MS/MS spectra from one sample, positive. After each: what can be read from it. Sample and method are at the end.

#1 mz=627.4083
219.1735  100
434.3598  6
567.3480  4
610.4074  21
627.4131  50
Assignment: Candidate ion formulas, none certain: C32H60NaO10+ (score 0.08, explains 76%). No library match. Elutes at 3.2 min.

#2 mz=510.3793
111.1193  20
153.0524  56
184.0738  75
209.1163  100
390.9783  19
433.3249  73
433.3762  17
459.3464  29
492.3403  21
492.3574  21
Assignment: No formula scored well. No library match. Elutes at 3.6 min.

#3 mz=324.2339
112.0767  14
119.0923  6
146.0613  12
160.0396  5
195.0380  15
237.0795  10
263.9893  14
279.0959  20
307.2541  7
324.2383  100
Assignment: Low-mass fragments fit 112.0767 C6H10NO+. No formula scored well. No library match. Elutes at 3.7 min.

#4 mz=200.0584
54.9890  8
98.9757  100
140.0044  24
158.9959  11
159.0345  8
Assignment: Probably not a sample metabolite as such: calcium adduct ion, CaC7H14NO3+. (p = 0.58). Elutes at 3.8 min.

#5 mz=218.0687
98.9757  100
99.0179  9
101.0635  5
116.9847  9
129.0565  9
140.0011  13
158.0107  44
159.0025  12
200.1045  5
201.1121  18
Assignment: Probably not a sample metabolite as such: calcium adduct ion, CaC5H17NO4Na+. (p = 0.55). Elutes at 3.8 min.

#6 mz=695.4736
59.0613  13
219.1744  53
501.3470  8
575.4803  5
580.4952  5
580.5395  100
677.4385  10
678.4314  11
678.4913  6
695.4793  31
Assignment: Tentative composition C40H63N4O6+. Elutes at 4.2 min.

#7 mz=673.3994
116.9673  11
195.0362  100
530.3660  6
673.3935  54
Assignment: Candidate ion formulas, none certain: C34H62N2O7PS+ (score 0.11, explains 79%). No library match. Elutes at 4.3 min.

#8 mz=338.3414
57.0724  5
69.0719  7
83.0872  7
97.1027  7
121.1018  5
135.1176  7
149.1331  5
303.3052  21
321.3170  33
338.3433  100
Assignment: Tentatively the lipid FA 22:1 amide (C22H43NO, [M+H]+). (p = 0.50). Elutes at 4.6 min.
Peak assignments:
m/z 121.1018 C9H13+
m/z 135.1176 C10H15+
m/z 149.1331 C11H17+
m/z 303.3052 C22H39+ (H2O + NH3 lost)
m/z 321.3170 C22H41O+ (NH3 lost)
m/z 338.3433 precursor

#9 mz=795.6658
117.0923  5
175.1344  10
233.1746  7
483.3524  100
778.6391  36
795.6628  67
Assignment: Losses from the precursor: NH3 to 778.6391. Low-mass fragments fit 117.0923 C6H13O2+. No formula scored well. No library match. Elutes at 4.9 min.

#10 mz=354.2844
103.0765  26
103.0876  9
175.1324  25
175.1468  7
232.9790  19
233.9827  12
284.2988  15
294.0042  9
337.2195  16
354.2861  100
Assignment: Low-mass fragments fit 103.0876 C4H11N2O+, 103.0765 C5H11O2+. No formula scored well. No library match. Elutes at 5.0 min.

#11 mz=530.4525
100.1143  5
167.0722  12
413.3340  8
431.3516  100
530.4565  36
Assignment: Tentative composition C34H60NO3+. A better scan would help confirm this. (p = 0.82). Elutes at 5.5 min.
Peak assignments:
m/z 167.0722 C12H9N+•
m/z 431.3516 C28H47O3+ (C6H13N lost)
m/z 530.4565 precursor

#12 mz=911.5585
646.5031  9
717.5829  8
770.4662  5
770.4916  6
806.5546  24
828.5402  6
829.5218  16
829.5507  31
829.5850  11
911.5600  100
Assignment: Tentative composition C47H85NaO13P+. Elutes at 6.1 min.

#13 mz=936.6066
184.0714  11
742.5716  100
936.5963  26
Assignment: Tentative composition C53H88NNaO9P+. Elutes at 6.7 min.

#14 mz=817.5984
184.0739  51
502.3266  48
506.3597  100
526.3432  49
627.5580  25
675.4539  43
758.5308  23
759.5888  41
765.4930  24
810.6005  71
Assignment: Losses from the precursor: C3H9N to 758.5308. No formula scored well. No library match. Elutes at 6.9 min.

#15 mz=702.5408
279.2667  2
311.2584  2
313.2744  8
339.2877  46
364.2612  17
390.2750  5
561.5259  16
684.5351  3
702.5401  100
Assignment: Ion formula C39H77NO7P+; adduct and structure open. Elutes at 7.2 min.

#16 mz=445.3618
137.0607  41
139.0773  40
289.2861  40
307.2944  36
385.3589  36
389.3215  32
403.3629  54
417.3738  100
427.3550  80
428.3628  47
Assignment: Losses from the precursor: H2O to 427.3550. No formula scored well. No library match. Elutes at 7.6 min.

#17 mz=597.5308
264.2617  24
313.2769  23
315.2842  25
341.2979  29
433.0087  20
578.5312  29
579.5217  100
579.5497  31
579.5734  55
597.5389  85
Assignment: Losses from the precursor: H2O to 579.5217. No formula scored well. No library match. Elutes at 8.1 min.

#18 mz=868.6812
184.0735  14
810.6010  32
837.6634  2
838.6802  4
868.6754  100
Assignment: Tentatively the lipid PC 40:0 (C48H96NO8P, [M+Na]+). (p = 0.59). Elutes at 8.3 min.
Peak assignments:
m/z 810.6010 C44H86NNaO8P+ (C4H10 lost)
m/z 868.6754 precursor

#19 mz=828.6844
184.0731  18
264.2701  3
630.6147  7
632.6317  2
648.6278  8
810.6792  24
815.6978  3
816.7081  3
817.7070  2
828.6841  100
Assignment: Losses from the precursor: H2O to 810.6792, C6H12O6 to 648.6278. No formula scored well. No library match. Elutes at 8.3 min.

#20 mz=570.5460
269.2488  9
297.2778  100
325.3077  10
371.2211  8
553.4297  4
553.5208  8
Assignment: Candidate ion formulas, none certain: C35H72NO4+ (score 0.92, explains 49%). If right, neutral C35H68O4, [M+NH4]+. If C35H72NO4+: fragment formulas: 553.5208 C35H69O4+, 297.2778 C19H37O2+, 269.2488 C17H33O2+. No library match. Elutes at 9.0 min.

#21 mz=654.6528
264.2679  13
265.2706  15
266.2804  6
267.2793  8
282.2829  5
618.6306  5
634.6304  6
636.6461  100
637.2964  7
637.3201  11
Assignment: Losses from the precursor: H2O to 636.6461. Candidate ion formulas, none certain: C45H84NO+ (score 0.75, explains 33%). If C45H84NO+: fragment formulas: 636.6461 C45H82N+, 264.2679 C18H34N+. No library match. Elutes at 9.0 min.

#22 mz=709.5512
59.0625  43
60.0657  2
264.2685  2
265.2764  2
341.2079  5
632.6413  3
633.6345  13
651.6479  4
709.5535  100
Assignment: Ion formula C47H74NaO3+; adduct and structure open. Another ion of the same compound would help confirm this. Elutes at 9.0 min.

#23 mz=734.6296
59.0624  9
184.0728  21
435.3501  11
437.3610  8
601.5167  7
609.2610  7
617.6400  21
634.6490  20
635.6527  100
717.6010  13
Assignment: Ion formula C45H84NO6+; adduct and structure open. Elutes at 9.1 min.

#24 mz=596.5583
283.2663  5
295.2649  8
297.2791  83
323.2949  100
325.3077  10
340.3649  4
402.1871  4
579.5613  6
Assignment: C37H74NO4+; most likely C37H70O4 as [M+NH4]+. No structure assigned. Likely class: Fatty Acyls. (p = 0.97). Elutes at 9.1 min.
Peak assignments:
m/z 295.2649 C19H35O2+
m/z 297.2791 C19H37O2+
m/z 323.2949 C21H39O2+
Ranked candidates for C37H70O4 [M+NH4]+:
0.16 1-hexadecanoyloxypropan-2-yl (Z)-octadec-9-enoate, CCCCCCCCC=CCCCCCCCC(=O)OC(C)COC(=O)CCCCCCCCCCCCCCC
0.04 [(2S)-2-hexadecanoyloxypropyl] (E)-octadec-9-enoate, CCCCCCCCC=CCCCCCCCC(=O)OCC(C)OC(=O)CCCCCCCCCCCCCCC
0.80 not listed

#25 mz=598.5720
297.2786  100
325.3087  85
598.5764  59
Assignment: Candidate ion formulas, none certain: C37H76NO4+ (score 0.39, explains 88%). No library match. Elutes at 9.4 min.

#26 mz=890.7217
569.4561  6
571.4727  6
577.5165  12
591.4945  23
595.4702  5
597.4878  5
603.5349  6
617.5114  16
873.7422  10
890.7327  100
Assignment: Ion formula C57H96NO6+; adduct and structure open. (p = 0.99). Elutes at 9.6 min.
Peak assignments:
m/z 569.4561 C37H61O4+
m/z 571.4727 C37H63O4+
m/z 577.5165 C37H69O4+
m/z 595.4702 C39H63O4+
m/z 597.4878 C39H65O4+
m/z 603.5349 C39H71O4+
m/z 617.5114 C39H69O5+
m/z 890.7327 precursor

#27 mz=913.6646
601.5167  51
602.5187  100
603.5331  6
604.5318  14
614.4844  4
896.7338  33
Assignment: Tentative composition C57H94KO6+. Elutes at 9.8 min.
Peak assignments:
m/z 601.5167 C39H69O4+
m/z 602.5187 C41H71K+•
m/z 603.5331 C39H71O4+
m/z 604.5318 C41H73K+•

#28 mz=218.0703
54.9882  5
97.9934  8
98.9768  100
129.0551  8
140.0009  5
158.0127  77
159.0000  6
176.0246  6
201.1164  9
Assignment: Probably not a sample metabolite as such: calcium adduct ion, CaC7H16NO4+. (p = 0.62). Elutes at 9.9 min.

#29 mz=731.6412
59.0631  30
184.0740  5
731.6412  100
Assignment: Tentative composition C49H83N2O2+. Another ion of the same compound would help confirm this. Elutes at 10.6 min.

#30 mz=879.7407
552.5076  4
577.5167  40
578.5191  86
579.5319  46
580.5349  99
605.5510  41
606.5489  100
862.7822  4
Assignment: Tentative composition C55H100NaO6+. This spectrum alone may not be enough to confirm it. Elutes at 10.9 min.

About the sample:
Organism or sample type: Homo sapiens
Study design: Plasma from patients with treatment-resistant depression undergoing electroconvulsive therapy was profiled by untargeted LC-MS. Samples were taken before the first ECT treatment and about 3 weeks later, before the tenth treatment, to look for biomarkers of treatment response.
Time: about 3 weeks, before tenth ECT
Treatment: electroconvulsive therapy
Material: blood plasma
Method: QTOF positive mode
Clinical group: treatment-resistant depression
Project: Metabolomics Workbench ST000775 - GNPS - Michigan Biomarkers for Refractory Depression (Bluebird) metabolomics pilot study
